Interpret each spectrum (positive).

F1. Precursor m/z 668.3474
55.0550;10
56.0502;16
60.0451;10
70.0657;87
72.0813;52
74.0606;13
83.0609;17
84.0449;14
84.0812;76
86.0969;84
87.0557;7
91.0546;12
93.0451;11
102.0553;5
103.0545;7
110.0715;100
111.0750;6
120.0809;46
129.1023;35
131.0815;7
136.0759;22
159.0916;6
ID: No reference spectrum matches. Formula: undetermined. Fragments with one fitting formula: 159.0916 C10H11N2+, 131.0815 C5H11N2O2+, 120.0809 C8H10N+, 103.0545 C8H7+, 102.0553 C4H8NO2+, 93.0451 C5H5N2+, 91.0546 C7H7+, 87.0557 C3H7N2O+, 86.0969 C5H12N+, 84.0812 C5H10N+, 84.0449 C4H6NO+, 83.0609 C4H7N2+, 74.0606 C3H8NO+, 72.0813 C4H10N+, 70.0657 C4H8N+, 60.0451 C2H6NO+, 56.0502 C3H6N+, 55.0550 C4H7+. It comes off at 145 s.

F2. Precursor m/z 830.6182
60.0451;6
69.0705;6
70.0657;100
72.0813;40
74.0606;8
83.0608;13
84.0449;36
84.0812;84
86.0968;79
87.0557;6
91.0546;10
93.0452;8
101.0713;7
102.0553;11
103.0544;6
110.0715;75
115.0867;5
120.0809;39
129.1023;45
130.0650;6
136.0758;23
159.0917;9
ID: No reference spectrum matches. Formula: undetermined. Fragments with one fitting formula: 159.0917 C10H11N2+, 130.0650 C9H8N+, 120.0809 C8H10N+, 115.0867 C5H11N2O+, 110.0715 C5H8N3+, 103.0544 C8H7+, 102.0553 C4H8NO2+, 101.0713 C4H9N2O+, 93.0452 C5H5N2+, 91.0546 C7H7+, 87.0557 C3H7N2O+, 86.0968 C5H12N+, 84.0812 C5H10N+, 84.0449 C4H6NO+, 83.0608 C4H7N2+, 74.0606 C3H8NO+, 72.0813 C4H10N+, 70.0657 C4H8N+, 69.0705 C5H9+, 60.0451 C2H6NO+. It comes off at 146 s.

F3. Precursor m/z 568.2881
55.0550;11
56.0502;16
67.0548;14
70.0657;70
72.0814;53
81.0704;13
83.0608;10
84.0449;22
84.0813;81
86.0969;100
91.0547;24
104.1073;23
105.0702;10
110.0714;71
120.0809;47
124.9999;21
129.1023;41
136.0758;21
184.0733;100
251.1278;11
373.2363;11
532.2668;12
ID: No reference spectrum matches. Formula: undetermined. Fragments with one fitting formula: 120.0809 C8H10N+, 110.0714 C5H8N3+, 105.0702 C8H9+, 104.1073 C5H14NO+, 91.0547 C7H7+, 86.0969 C5H12N+, 84.0813 C5H10N+, 84.0449 C4H6NO+, 83.0608 C4H7N2+, 81.0704 C6H9+, 72.0814 C4H10N+, 70.0657 C4H8N+, 67.0548 C5H7+, 56.0502 C3H6N+, 55.0550 C4H7+. It comes off at 145 s.

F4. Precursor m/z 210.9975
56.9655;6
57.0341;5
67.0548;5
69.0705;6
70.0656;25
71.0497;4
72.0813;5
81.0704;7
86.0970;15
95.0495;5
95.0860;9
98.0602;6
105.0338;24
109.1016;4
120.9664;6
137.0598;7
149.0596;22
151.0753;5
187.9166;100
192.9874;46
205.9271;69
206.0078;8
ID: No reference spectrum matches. Formula: undetermined. Neutral losses: H2O to 192.9874. It comes off at 43 s.

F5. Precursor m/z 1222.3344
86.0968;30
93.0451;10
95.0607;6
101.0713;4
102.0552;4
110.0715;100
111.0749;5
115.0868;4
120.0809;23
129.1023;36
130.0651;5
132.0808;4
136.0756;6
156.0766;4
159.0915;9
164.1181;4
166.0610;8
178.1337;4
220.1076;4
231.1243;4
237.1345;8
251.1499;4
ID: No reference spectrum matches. Formula: undetermined. Fragments with one fitting formula: 159.0915 C10H11N2+, 120.0809 C8H10N+, 110.0715 C5H8N3+, 95.0607 C5H7N2+, 93.0451 C5H5N2+, 86.0968 C5H12N+. It comes off at 150 s.

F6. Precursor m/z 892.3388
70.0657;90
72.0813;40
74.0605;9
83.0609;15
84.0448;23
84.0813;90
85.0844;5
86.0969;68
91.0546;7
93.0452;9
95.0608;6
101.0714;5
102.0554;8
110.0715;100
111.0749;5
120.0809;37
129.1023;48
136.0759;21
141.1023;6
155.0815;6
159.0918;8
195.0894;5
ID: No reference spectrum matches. Formula: undetermined. Fragments with one fitting formula: 159.0918 C10H11N2+, 120.0809 C8H10N+, 102.0554 C4H8NO2+, 95.0608 C5H7N2+, 93.0452 C5H5N2+, 91.0546 C7H7+, 86.0969 C5H12N+, 84.0813 C5H10N+, 84.0448 C4H6NO+, 83.0609 C4H7N2+, 74.0605 C3H8NO+, 72.0813 C4H10N+, 70.0657 C4H8N+. It comes off at 144 s.

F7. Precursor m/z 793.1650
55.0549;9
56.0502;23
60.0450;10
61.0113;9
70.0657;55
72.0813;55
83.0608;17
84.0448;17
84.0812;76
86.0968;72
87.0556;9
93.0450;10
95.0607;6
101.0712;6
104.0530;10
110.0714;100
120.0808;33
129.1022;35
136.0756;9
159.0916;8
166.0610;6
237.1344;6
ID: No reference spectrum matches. Formula: undetermined. Fragments with one fitting formula: 159.0916 C10H11N2+, 120.0808 C8H10N+, 110.0714 C5H8N3+, 101.0712 C4H9N2O+, 95.0607 C5H7N2+, 93.0450 C5H5N2+, 87.0556 C3H7N2O+, 86.0968 C5H12N+, 84.0812 C5H10N+, 84.0448 C4H6NO+, 83.0608 C4H7N2+, 72.0813 C4H10N+, 70.0657 C4H8N+, 60.0450 C2H6NO+, 56.0502 C3H6N+, 55.0549 C4H7+. It comes off at 150 s.

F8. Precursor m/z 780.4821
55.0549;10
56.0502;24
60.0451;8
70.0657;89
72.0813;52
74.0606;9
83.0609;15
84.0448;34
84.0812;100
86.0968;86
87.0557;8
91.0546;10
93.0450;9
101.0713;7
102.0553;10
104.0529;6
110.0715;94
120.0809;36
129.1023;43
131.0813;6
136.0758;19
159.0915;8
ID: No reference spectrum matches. Formula: undetermined. Fragments with one fitting formula: 159.0915 C10H11N2+, 131.0813 C5H11N2O2+, 120.0809 C8H10N+, 110.0715 C5H8N3+, 102.0553 C4H8NO2+, 101.0713 C4H9N2O+, 93.0450 C5H5N2+, 91.0546 C7H7+, 87.0557 C3H7N2O+, 86.0968 C5H12N+, 84.0812 C5H10N+, 84.0448 C4H6NO+, 83.0609 C4H7N2+, 74.0606 C3H8NO+, 72.0813 C4H10N+, 70.0657 C4H8N+, 60.0451 C2H6NO+, 56.0502 C3H6N+, 55.0549 C4H7+. It comes off at 146 s.

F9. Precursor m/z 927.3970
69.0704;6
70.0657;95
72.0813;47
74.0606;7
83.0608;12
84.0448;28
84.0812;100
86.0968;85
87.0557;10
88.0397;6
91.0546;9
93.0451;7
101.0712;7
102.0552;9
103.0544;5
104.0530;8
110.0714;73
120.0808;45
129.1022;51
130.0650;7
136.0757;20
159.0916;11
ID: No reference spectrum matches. Formula: undetermined. Fragments with one fitting formula: 159.0916 C10H11N2+, 130.0650 C9H8N+, 120.0808 C8H10N+, 110.0714 C5H8N3+, 103.0544 C8H7+, 102.0552 C4H8NO2+, 101.0712 C4H9N2O+, 93.0451 C5H5N2+, 91.0546 C7H7+, 88.0397 C3H6NO2+, 87.0557 C3H7N2O+, 86.0968 C5H12N+, 84.0812 C5H10N+, 84.0448 C4H6NO+, 83.0608 C4H7N2+, 74.0606 C3H8NO+, 72.0813 C4H10N+, 70.0657 C4H8N+, 69.0704 C5H9+. It comes off at 151 s.

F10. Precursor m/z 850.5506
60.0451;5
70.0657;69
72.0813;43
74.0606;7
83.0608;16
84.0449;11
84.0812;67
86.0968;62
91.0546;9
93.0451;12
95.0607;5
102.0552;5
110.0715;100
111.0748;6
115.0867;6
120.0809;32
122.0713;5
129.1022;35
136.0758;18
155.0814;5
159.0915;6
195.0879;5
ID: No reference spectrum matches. Formula: undetermined. Fragments with one fitting formula: 159.0915 C10H11N2+, 120.0809 C8H10N+, 115.0867 C5H11N2O+, 110.0715 C5H8N3+, 93.0451 C5H5N2+, 91.0546 C7H7+, 86.0968 C5H12N+, 84.0812 C5H10N+, 84.0449 C4H6NO+, 83.0608 C4H7N2+, 74.0606 C3H8NO+, 72.0813 C4H10N+, 70.0657 C4H8N+, 60.0451 C2H6NO+. It comes off at 146 s.

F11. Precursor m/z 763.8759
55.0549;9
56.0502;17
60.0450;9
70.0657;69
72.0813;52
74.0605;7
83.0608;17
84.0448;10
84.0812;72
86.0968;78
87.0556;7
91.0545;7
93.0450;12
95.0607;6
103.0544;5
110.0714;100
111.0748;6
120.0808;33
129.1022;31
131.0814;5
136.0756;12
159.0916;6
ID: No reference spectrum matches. Formula: undetermined. Fragments with one fitting formula: 159.0916 C10H11N2+, 131.0814 C5H11N2O2+, 120.0808 C8H10N+, 110.0714 C5H8N3+, 103.0544 C8H7+, 95.0607 C5H7N2+, 93.0450 C5H5N2+, 91.0545 C7H7+, 87.0556 C3H7N2O+, 86.0968 C5H12N+, 84.0812 C5H10N+, 84.0448 C4H6NO+, 83.0608 C4H7N2+, 74.0605 C3H8NO+, 72.0813 C4H10N+, 70.0657 C4H8N+, 60.0450 C2H6NO+, 56.0502 C3H6N+, 55.0549 C4H7+. It comes off at 150 s.

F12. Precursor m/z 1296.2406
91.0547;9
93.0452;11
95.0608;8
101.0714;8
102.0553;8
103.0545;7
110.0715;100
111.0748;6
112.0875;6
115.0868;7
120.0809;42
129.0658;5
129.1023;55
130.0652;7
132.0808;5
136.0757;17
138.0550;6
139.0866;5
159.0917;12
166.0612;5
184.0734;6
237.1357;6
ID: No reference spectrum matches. Formula: undetermined. Fragments with one fitting formula: 159.0917 C10H11N2+, 132.0808 C9H10N+, 130.0652 C9H8N+, 129.0658 C5H9N2O2+, 120.0809 C8H10N+, 115.0868 C5H11N2O+, 103.0545 C8H7+, 102.0553 C4H8NO2+, 101.0714 C4H9N2O+, 95.0608 C5H7N2+, 93.0452 C5H5N2+, 91.0547 C7H7+. It comes off at 152 s.

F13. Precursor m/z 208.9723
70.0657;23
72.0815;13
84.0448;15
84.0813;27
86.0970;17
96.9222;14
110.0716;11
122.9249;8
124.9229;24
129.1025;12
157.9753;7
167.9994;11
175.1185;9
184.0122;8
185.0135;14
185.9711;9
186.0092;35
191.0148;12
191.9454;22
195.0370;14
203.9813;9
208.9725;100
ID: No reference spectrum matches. Formula: undetermined. It comes off at 18 s.

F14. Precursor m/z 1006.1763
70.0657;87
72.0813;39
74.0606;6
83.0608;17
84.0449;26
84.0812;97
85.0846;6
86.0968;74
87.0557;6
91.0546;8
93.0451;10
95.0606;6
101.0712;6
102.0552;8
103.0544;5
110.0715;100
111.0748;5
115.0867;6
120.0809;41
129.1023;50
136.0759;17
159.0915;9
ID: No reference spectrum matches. Formula: undetermined. Fragments with one fitting formula: 159.0915 C10H11N2+, 120.0809 C8H10N+, 115.0867 C5H11N2O+, 110.0715 C5H8N3+, 103.0544 C8H7+, 102.0552 C4H8NO2+, 101.0712 C4H9N2O+, 95.0606 C5H7N2+, 93.0451 C5H5N2+, 91.0546 C7H7+, 87.0557 C3H7N2O+, 86.0968 C5H12N+, 84.0812 C5H10N+, 84.0449 C4H6NO+, 83.0608 C4H7N2+, 74.0606 C3H8NO+, 72.0813 C4H10N+, 70.0657 C4H8N+. It comes off at 147 s.

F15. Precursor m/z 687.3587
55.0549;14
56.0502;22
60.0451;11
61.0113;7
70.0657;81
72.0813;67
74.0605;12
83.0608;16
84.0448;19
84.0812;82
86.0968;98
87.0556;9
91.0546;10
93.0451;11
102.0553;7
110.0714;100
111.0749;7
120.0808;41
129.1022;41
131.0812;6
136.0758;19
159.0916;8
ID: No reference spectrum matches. Formula: undetermined. Fragments with one fitting formula: 159.0916 C10H11N2+, 131.0812 C5H11N2O2+, 120.0808 C8H10N+, 110.0714 C5H8N3+, 102.0553 C4H8NO2+, 93.0451 C5H5N2+, 91.0546 C7H7+, 87.0556 C3H7N2O+, 86.0968 C5H12N+, 84.0812 C5H10N+, 84.0448 C4H6NO+, 83.0608 C4H7N2+, 74.0605 C3H8NO+, 72.0813 C4H10N+, 70.0657 C4H8N+, 60.0451 C2H6NO+, 56.0502 C3H6N+, 55.0549 C4H7+. It comes off at 152 s.

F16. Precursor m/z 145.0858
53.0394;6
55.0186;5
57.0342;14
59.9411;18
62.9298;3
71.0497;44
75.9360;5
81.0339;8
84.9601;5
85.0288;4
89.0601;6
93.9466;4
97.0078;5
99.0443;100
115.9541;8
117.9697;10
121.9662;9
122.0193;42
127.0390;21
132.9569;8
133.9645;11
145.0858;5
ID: Ion formula C7H13O3+; adduct and structure open. (p = 1.00). It comes off at 107 s.
Candidates, with the chance of each: 1-butyrylglycerol, CCCC(=O)OCC(O)CO as [M+H-H2O]+, p=0.21 | 3-oxopropyl butanoate, CCCC(=O)OCCC=O as [M+H]+, p=0.03 | none of these, p=0.76
Peaks: m/z 53.0394 C4H5+ (C3H8O3 lost) | m/z 55.0186 C3H3O+ (C4H10O2 lost) | m/z 57.0342 C3H5O+ (C4H8O2 lost) | m/z 71.0497 C4H7O+ (C3H6O2 lost) | m/z 81.0339 C5H5O+ (C2H8O2 lost) | m/z 85.0288 C4H5O2+ (C3H8O lost) | m/z 89.0601 C4H9O2+ (C3H4O lost) | m/z 99.0443 C5H7O2+ (C2H6O lost) | m/z 145.0858 C7H13O3+ precursor

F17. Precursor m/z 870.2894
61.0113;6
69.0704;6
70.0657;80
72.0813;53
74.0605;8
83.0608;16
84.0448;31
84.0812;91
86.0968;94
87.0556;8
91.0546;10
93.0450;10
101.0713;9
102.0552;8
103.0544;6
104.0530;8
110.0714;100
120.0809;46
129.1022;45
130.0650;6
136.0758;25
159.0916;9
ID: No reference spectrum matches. Formula: undetermined. Fragments with one fitting formula: 159.0916 C10H11N2+, 130.0650 C9H8N+, 120.0809 C8H10N+, 110.0714 C5H8N3+, 103.0544 C8H7+, 102.0552 C4H8NO2+, 101.0713 C4H9N2O+, 93.0450 C5H5N2+, 91.0546 C7H7+, 87.0556 C3H7N2O+, 86.0968 C5H12N+, 84.0812 C5H10N+, 84.0448 C4H6NO+, 83.0608 C4H7N2+, 74.0605 C3H8NO+, 72.0813 C4H10N+, 70.0657 C4H8N+, 69.0704 C5H9+. It comes off at 149 s.

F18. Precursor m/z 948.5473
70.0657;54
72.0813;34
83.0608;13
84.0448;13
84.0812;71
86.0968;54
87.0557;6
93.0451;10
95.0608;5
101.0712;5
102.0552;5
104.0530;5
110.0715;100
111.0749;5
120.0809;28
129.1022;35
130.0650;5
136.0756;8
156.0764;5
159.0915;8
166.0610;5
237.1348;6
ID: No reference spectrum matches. Formula: undetermined. Fragments with one fitting formula: 159.0915 C10H11N2+, 120.0809 C8H10N+, 110.0715 C5H8N3+, 93.0451 C5H5N2+, 87.0557 C3H7N2O+, 86.0968 C5H12N+, 84.0812 C5H10N+, 84.0448 C4H6NO+, 83.0608 C4H7N2+, 72.0813 C4H10N+, 70.0657 C4H8N+. It comes off at 148 s.

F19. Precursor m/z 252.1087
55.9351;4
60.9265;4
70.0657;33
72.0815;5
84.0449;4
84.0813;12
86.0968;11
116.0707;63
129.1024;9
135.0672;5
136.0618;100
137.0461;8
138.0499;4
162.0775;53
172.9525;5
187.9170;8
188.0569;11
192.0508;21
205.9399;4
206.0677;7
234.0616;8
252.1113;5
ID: Ion formula probably C10H14N5O3+. The call may need more than this one scan. (p = 0.69). It comes off at 45 s.
Candidates for C10H13N5O3 [M+H]+, with the chance of each: Deoxyadenosine, Nc1ncnc2c1ncn2C1CC(O)C(CO)O1, p=0.14 | 5'-deoxyadenosine, CC1OC(n2cnc3c(N)ncnc32)C(O)C1O, p=0.07 | cordycepin, Nc1ncnc2c1ncn2C1OC(CO)CC1O, p=0.06 | none of these, p=0.73
Peaks: m/z 70.0657 C4H8N+ | m/z 72.0815 C4H10N+ | m/z 84.0813 C5H10N+ | m/z 116.0707 C5H10NO2+ | m/z 135.0672 C6H7N4+ | m/z 136.0618 C5H6N5+ | m/z 137.0461 C5H5N4O+ | m/z 162.0775 C7H8N5+ (C3H6O3 lost) | m/z 188.0569 C8H6N5O+ (C2H8O2 lost) | m/z 206.0677 C8H8N5O2+ (C2H6O lost) | m/z 252.1113 C10H14N5O3+ precursor

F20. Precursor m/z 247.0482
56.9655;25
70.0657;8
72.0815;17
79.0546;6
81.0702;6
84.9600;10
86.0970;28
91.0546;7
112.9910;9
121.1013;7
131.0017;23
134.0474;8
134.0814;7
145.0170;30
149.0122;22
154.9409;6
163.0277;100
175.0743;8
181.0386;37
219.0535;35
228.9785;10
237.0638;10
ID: Reads as metal adduct ion. (p = 0.93). It comes off at 99 s.

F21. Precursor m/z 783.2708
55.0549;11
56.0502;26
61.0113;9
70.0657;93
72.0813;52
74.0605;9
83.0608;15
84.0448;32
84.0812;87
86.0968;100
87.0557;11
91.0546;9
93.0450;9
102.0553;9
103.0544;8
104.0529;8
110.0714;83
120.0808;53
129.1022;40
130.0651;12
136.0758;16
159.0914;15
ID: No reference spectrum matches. Formula: undetermined. Fragments with one fitting formula: 159.0914 C10H11N2+, 130.0651 C9H8N+, 120.0808 C8H10N+, 110.0714 C5H8N3+, 103.0544 C8H7+, 102.0553 C4H8NO2+, 93.0450 C5H5N2+, 91.0546 C7H7+, 87.0557 C3H7N2O+, 86.0968 C5H12N+, 84.0812 C5H10N+, 84.0448 C4H6NO+, 83.0608 C4H7N2+, 74.0605 C3H8NO+, 72.0813 C4H10N+, 70.0657 C4H8N+, 56.0502 C3H6N+, 55.0549 C4H7+. It comes off at 152 s.

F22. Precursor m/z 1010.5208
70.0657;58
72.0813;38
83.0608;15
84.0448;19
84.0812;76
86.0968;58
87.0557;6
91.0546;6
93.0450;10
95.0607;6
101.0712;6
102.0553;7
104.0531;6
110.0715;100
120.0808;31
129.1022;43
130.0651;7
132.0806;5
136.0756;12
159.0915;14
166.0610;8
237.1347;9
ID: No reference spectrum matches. Formula: undetermined. Fragments with one fitting formula: 159.0915 C10H11N2+, 132.0806 C9H10N+, 130.0651 C9H8N+, 120.0808 C8H10N+, 110.0715 C5H8N3+, 102.0553 C4H8NO2+, 101.0712 C4H9N2O+, 95.0607 C5H7N2+, 93.0450 C5H5N2+, 91.0546 C7H7+, 87.0557 C3H7N2O+, 86.0968 C5H12N+, 84.0812 C5H10N+, 84.0448 C4H6NO+, 83.0608 C4H7N2+, 72.0813 C4H10N+, 70.0657 C4H8N+. It comes off at 150 s.

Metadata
Source: Golden Syrian hamster
MS platform: Q Exactive Plus
This injection: treatment: antibiotics; health: uninfected; material: spleen; method: C8 column, positive mode, Q Exactive Plus
Project: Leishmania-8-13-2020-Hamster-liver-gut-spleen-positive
